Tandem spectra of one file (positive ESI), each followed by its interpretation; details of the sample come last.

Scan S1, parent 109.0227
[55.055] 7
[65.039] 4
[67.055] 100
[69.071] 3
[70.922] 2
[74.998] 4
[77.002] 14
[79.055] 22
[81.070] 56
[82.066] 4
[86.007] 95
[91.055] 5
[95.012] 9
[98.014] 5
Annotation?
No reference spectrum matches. No confident formula. It comes off at 169 s.

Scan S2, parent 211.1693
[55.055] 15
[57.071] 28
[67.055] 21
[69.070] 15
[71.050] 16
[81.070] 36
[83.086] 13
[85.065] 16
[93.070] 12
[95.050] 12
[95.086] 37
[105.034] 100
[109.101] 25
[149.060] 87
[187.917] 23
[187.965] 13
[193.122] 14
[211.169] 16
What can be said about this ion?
Likely formula C13H22O2 ([M+H]+, ion C13H23O2+). It comes off at 169 s.

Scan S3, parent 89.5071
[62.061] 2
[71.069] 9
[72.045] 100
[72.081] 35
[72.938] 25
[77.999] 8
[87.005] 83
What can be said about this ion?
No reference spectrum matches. No confident formula. It comes off at 170 s.

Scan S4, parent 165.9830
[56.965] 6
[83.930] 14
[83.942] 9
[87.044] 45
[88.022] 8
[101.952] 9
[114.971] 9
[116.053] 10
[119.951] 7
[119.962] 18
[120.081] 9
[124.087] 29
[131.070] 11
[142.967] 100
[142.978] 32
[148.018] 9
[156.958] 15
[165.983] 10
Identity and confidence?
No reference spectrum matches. No confident formula. It comes off at 172 s.

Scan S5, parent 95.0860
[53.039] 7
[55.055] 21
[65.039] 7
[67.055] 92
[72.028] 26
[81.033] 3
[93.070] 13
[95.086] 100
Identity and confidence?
Ion formula probably C7H11+. Possibly formed in the source. It comes off at 176 s.
Peak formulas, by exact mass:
95.086: C7H11+ (precursor)
67.055: C5H7+
65.039: C5H5+
55.055: C4H7+
53.039: C4H5+

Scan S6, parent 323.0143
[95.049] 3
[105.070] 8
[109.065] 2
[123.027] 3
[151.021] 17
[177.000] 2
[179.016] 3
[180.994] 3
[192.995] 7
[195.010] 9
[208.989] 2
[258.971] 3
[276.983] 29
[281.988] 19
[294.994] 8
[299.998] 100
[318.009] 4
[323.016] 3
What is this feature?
Reads as iron adduct ion (FeC12H15N2O3S+). It comes off at 176 s.

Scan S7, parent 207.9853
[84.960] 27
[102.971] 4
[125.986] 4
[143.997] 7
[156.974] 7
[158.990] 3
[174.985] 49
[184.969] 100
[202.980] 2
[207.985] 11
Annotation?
Likely inorganic or metal-containing ion. It comes off at 178 s.

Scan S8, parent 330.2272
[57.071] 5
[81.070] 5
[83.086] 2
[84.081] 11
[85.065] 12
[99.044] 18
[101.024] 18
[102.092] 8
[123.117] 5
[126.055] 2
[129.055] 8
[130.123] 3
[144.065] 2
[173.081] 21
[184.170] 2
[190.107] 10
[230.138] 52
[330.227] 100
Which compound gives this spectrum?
Likely formula C17H31NO5 ([M+H]+, ion C17H32NO5+). It comes off at 178 s.
Candidates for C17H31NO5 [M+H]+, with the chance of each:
CCOC(=O)CCC(=O)OCCN1C(C)(C)CC(O)CC1(C)C (in silico), p=15%
CCOC(=O)CCC(=O)OC(C)N1C(C)(C)CC(O)CC1(C)C, p=9%
something else, p=76%
Peak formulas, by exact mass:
330.227: C17H32NO5+ (precursor)
230.138: C11H20NO4+
190.107: C8H16NO4+
173.081: C8H13O4+
144.065: C6H10NO3+
130.123: C7H16NO+
129.055: C6H9O3+
126.055: C6H8NO2+
123.117: C9H15+
102.092: C5H12NO+
101.024: C4H5O3+
99.044: C5H7O2+
85.065: C5H9O+
84.081: C5H10N+
81.070: C6H9+
57.071: C4H9+

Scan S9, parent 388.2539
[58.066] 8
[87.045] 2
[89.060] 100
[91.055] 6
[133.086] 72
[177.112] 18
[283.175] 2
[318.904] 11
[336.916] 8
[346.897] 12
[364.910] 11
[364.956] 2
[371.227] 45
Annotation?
[M+NH4]+ of C16H34O9, probably Octaethylene glycol, OCCOCCOCCOCCOCCOCCOCCOCCO. Class: Organooxygen compounds. It comes off at 179 s.
Candidates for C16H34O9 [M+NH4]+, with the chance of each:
Octaethylene glycol, OCCOCCOCCOCCOCCOCCOCCOCCO, p=89%
something else, p=11%
Peak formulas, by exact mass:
371.227: C16H35O9+
177.112: C8H17O4+
133.086: C6H13O3+
91.055: C7H7+
89.060: C4H9O2+

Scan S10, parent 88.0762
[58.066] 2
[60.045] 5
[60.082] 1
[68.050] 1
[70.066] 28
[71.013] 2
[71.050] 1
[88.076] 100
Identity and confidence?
Likely formula C4H9NO ([M+H]+, ion C4H10NO+). It comes off at 181 s.
Candidates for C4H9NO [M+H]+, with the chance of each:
2-methylazetidin-2-ol, CC1(O)CCN1, p=7%
3-aminobut-3-en-2-ol, C=C(N)C(C)O, p=5%
1-imino-2-methylpropan-2-ol, CC(C)(O)C=N, p=3%
something else, p=85%
Peak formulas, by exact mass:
88.076: C4H10NO+ (precursor)
71.050: C4H7O+
70.066: C4H8N+
60.045: C2H6NO+
58.066: C3H8N+

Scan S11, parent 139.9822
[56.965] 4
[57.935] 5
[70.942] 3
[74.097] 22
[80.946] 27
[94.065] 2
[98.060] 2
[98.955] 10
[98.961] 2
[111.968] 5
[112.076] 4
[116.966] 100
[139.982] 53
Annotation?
Likely inorganic or metal-containing ion. It comes off at 181 s.

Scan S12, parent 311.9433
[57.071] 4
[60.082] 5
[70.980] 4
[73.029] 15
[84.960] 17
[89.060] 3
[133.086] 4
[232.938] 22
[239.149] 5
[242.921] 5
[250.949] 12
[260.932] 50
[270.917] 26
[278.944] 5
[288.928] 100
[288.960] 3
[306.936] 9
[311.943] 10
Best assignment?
Likely inorganic or metal-containing ion. It comes off at 182 s.

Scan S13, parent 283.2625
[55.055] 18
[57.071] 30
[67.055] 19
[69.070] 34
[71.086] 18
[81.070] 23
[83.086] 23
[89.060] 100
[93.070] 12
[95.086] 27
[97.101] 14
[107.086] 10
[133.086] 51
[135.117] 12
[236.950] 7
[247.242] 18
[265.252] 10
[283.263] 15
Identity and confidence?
Tentatively the lipid FA 18:1 (C18H34O2, [M+H]+). It comes off at 183 s.
Peak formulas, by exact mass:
283.263: C18H35O2+ (precursor)
265.252: C18H33O+
247.242: C18H31+
135.117: C10H15+
107.086: C8H11+
97.101: C7H13+
95.086: C7H11+
93.070: C7H9+
83.086: C6H11+
81.070: C6H9+
71.086: C5H11+
69.070: C5H9+
67.055: C5H7+
57.071: C4H9+
55.055: C4H7+

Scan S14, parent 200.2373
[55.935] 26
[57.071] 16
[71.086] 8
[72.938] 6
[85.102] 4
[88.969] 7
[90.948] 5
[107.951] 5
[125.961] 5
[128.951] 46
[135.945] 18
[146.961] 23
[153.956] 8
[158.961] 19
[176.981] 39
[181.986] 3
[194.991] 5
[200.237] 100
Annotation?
Ion formula probably C13H30N+. This spectrum alone may not be enough to confirm it. Much of the strong signal is not assigned to this ion. It comes off at 185 s.

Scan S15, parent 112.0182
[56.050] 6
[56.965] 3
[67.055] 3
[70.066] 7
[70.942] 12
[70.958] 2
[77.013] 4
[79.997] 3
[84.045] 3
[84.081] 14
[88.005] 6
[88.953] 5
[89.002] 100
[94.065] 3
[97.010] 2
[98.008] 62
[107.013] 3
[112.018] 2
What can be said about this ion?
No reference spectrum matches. No confident formula. It comes off at 185 s.

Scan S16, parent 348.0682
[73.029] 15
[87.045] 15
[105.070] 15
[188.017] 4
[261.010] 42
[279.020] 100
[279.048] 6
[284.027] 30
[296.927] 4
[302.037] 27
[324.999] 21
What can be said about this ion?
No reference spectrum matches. No confident formula. By mass alone: 105.070 C8H9+, 87.045 C4H7O2+, 73.029 C3H5O2+. It comes off at 186 s.

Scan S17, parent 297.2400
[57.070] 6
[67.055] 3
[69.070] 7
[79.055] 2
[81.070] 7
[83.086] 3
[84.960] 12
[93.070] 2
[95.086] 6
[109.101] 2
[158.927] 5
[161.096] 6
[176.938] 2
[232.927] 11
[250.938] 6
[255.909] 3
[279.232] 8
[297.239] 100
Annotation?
Likely inorganic or metal-containing ion. A better scan would help confirm this. It comes off at 188 s.

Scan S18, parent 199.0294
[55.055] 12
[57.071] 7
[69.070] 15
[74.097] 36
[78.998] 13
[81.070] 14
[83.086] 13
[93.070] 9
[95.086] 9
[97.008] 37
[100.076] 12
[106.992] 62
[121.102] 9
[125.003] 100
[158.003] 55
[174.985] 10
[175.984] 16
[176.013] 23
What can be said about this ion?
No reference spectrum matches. No confident formula. By mass alone: 57.071 C4H9+, 55.055 C4H7+. It comes off at 188 s.

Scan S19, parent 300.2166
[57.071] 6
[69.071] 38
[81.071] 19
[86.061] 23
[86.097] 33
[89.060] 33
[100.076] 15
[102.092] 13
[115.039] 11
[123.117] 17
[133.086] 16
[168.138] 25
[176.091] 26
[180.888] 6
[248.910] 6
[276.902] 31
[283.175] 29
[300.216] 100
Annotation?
Ion formula probably C16H30NO4+. A better scan would help confirm this. It comes off at 189 s.
Candidates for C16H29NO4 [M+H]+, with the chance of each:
CCN1C(C)(C)CC(OC(=O)CCC(=O)OC)CC1(C)C, p=25%
CCN1C(C)(C)CC(OC(=O)CCCC(=O)O)CC1(C)C (in silico), p=8%
something else, p=67%
Peak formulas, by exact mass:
300.216: C16H30NO4+ (precursor)
176.091: C7H14NO4+
168.138: C10H18NO+
123.117: C9H15+
115.039: C5H7O3+
102.092: C5H12NO+
100.076: C5H10NO+
86.097: C5H12N+
86.061: C4H8NO+
81.071: C6H9+
69.071: C5H9+
57.071: C4H9+

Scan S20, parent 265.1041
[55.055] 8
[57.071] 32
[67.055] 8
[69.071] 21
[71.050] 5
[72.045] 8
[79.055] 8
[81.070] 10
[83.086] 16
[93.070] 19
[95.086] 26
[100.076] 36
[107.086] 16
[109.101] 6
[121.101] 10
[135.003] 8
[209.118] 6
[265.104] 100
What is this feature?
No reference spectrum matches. No confident formula. By mass alone: 121.101 C9H13+, 109.101 C8H13+, 107.086 C8H11+, 100.076 C5H10NO+, 95.086 C7H11+, 93.070 C7H9+, 83.086 C6H11+, 81.070 C6H9+, 79.055 C6H7+, 72.045 C3H6NO+, 71.050 C4H7O+, 69.071 C5H9+, 67.055 C5H7+, 57.071 C4H9+, 55.055 C4H7+. It comes off at 189 s.

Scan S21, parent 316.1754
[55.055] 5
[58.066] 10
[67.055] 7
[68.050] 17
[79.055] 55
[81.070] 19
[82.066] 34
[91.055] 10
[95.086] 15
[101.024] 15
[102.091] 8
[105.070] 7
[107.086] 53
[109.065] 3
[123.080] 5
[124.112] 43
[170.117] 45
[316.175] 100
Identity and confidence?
Ion formula probably C15H26NO6+. It comes off at 190 s.
Peak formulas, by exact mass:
316.175: C15H26NO6+ (precursor)
170.117: C9H16NO2+
124.112: C8H14N+
123.080: C8H11O+
109.065: C7H9O+
107.086: C8H11+
105.070: C8H9+
102.091: C5H12NO+
101.024: C4H5O3+
95.086: C7H11+
91.055: C7H7+
82.066: C5H8N+
81.070: C6H9+
79.055: C6H7+
68.050: C4H6N+
67.055: C5H7+
58.066: C3H8N+
55.055: C4H7+

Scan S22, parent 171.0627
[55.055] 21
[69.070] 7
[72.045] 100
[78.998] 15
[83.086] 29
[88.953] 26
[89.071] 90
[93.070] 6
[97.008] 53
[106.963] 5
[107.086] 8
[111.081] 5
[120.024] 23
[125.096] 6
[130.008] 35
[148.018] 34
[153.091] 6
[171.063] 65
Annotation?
Ion formula probably C6H12NaO4+. This spectrum alone may not be enough to confirm it. Much of the strong signal is not assigned to this ion. It comes off at 192 s.

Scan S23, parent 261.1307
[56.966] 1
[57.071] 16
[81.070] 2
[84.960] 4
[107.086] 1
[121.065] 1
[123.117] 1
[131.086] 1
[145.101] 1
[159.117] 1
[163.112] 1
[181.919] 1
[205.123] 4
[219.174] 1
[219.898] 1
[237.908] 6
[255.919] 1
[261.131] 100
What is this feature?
[M+Na]+ of C10H22O6, probably pentaethylene glycol, OCCOCCOCCOCCOCCO. Class: Organooxygen compounds. This ion alone may not settle the call. It comes off at 193 s.
Peak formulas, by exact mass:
261.131: C10H22NaO6+ (precursor)
131.086: C10H11+
121.065: C8H9O+
107.086: C8H11+
81.070: C6H9+
57.071: C4H9+

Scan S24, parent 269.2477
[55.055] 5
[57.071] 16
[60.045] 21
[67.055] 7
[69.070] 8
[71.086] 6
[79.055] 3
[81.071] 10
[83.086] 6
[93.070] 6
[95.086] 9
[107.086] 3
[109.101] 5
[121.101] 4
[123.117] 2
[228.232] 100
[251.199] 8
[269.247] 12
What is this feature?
Composition C17H33O2+; not identified further. Much of the strong signal is not assigned to this ion. It comes off at 193 s.

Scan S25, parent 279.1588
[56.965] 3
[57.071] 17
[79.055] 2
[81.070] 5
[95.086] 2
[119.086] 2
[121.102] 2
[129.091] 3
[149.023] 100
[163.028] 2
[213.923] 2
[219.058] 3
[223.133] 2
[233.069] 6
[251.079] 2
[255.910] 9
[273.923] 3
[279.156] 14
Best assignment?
Likely formula C16H22O4 ([M+H]+, ion C16H23O4+). It comes off at 194 s.
Candidates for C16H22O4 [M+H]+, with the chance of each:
Dibutyl phthalate, CCCCOC(=O)c1ccccc1C(=O)OCCCC, p=35%
O=C1CCC2(CC1)OOC1(O2)C2CC3CC(C2)CC1C3, p=19%
Diisobutyl phthalate, CC(C)COC(=O)c1ccccc1C(=O)OCC(C)C, p=16%
Octyl hydrogen phthalate, CCCCCCCCOC(=O)c1ccccc1C(=O)O, p=4%
Butyl isobutyl phthalate, CCCCOC(=O)c1ccccc1C(=O)OCC(C)C, p=4%
something else, p=22%
Peak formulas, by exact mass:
149.023: C8H5O3+
81.070: C6H9+
57.071: C4H9+

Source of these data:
Instrument: Q Exactive
Method: polar C18, positive mode, Q Exactive
Run type: blank
Dataset: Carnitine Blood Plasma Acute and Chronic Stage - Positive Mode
